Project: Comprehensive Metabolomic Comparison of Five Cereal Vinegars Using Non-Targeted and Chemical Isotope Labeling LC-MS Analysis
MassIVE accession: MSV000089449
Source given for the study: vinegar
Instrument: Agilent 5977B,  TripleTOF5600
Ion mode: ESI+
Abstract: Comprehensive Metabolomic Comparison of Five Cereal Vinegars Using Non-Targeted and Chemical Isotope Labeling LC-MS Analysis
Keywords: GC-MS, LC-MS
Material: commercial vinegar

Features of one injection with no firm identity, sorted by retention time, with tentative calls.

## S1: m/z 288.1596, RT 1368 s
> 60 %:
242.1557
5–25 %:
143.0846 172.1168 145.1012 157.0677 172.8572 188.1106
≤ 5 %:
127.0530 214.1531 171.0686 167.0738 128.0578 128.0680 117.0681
Losses from the precursor: CH2O2 to 242.1557. Tentative formulas, best first: C17H22NO3+ (34% of fragment height). The first would be C17H21NO3 as [M+H]+. Under C17H22NO3+: assigned ions: 242.1557 C16H20NO+, 145.1012 C11H13+. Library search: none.

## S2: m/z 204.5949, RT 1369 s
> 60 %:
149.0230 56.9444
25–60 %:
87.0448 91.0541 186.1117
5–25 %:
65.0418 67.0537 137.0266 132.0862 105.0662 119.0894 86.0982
Formula: undetermined. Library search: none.

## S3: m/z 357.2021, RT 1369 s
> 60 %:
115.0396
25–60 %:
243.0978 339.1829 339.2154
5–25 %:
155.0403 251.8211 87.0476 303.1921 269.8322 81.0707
By mass alone: 115.0396 C5H7O3+, 81.0707 C6H9+. Formula: undetermined. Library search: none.
